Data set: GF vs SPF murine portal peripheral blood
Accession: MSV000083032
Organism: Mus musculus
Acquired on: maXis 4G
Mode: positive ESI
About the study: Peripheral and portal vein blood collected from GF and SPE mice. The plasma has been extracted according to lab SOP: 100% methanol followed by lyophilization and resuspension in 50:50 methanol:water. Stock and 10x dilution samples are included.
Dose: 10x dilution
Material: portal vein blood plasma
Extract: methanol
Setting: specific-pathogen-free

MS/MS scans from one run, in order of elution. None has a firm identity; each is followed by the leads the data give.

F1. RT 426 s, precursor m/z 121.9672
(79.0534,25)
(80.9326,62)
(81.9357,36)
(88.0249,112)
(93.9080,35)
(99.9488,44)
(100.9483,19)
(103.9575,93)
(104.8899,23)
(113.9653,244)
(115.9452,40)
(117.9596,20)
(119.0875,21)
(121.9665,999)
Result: Reads as inorganic or metal-containing ion. Confidence 0.80.

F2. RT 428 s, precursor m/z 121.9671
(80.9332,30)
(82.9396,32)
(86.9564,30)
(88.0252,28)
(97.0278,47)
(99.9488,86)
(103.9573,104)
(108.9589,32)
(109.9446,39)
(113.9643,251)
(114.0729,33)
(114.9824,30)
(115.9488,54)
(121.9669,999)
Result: Reads as inorganic or metal-containing ion. Confidence 0.80.

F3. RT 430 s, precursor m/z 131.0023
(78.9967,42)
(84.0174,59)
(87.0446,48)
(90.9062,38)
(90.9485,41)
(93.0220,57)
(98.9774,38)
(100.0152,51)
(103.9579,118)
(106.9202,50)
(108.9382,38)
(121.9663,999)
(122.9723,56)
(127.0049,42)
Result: Reads as inorganic or metal-containing ion. Confidence 0.80.

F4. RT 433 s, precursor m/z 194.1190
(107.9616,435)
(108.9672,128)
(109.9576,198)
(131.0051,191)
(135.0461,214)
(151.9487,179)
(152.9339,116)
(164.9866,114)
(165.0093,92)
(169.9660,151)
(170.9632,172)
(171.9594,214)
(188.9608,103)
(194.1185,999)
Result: Reads as inorganic or metal-containing ion. A better scan would help confirm this. Confidence 0.78.

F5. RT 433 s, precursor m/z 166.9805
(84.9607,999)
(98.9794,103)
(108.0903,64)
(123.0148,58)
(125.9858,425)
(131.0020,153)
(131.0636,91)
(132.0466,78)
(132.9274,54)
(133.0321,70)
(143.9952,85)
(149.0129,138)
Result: Probably not a sample metabolite as such: iron adduct ion, FeC6H7O2+. Confidence 0.90.

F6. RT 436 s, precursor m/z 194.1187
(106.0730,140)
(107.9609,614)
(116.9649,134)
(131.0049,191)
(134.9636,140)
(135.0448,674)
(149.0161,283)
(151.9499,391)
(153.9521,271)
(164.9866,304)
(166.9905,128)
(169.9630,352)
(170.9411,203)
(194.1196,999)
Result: Ion formula probably C11H16NO2+. A better scan would help confirm this. Some main peaks are unassigned, so the spectrum may be mixed.

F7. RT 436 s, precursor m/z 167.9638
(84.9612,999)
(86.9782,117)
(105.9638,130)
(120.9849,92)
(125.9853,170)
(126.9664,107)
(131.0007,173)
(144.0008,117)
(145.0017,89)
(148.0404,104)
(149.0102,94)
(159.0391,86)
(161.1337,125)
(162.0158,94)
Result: Reads as inorganic or metal-containing ion. A better scan would help confirm this. Confidence 0.78.

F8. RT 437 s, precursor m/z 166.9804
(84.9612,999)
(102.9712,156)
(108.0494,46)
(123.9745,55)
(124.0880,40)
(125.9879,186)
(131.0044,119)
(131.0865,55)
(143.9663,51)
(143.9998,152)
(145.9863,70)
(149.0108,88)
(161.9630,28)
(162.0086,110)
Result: Probably not a sample metabolite as such: iron adduct ion, FeC6H7O2+. Confidence 0.90.

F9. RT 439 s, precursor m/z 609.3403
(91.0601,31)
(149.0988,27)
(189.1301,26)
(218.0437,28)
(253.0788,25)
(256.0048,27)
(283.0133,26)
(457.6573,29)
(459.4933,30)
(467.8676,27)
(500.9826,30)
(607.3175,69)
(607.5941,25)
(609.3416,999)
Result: Ion formula probably C34H50NaO8+. This ion alone may not settle the call.

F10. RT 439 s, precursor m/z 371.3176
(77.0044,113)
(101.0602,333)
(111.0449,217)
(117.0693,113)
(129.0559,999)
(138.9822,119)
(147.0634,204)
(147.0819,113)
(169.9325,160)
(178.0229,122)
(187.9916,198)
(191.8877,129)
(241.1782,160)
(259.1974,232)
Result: Ion formula probably C22H43O4+. A better scan would help confirm this. Some main peaks are unassigned, so the spectrum may be mixed.

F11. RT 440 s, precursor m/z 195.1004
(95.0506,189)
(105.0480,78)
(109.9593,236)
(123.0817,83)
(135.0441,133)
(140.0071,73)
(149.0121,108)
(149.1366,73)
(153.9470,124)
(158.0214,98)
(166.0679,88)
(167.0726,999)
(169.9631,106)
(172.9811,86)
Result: Ion formula C11H15O3+; adduct and structure open. A better scan would help confirm this. Some main peaks are unassigned, so the spectrum may be mixed.

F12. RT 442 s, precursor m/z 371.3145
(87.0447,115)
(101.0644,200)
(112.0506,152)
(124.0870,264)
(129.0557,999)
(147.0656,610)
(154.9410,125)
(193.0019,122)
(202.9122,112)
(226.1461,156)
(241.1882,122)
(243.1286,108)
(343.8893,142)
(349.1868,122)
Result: Ion formula probably C22H43O4+.

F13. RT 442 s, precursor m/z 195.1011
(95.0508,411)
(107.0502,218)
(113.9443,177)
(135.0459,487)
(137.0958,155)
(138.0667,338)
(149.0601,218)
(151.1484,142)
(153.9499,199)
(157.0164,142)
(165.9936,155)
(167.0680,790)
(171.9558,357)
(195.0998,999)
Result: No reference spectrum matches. Formula: undetermined. Precursor loses C2H6O to 149.0601.

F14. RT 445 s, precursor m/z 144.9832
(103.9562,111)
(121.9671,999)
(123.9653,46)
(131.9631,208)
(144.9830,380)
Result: Ion formula probably C5H2N2NaS+. The call may need more than this one scan. Some main peaks are unassigned, so the spectrum may be mixed.

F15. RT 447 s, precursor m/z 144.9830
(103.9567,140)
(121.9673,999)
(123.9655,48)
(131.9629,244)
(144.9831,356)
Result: Reads as inorganic or metal-containing ion. A better scan would help confirm this. Confidence 0.61.
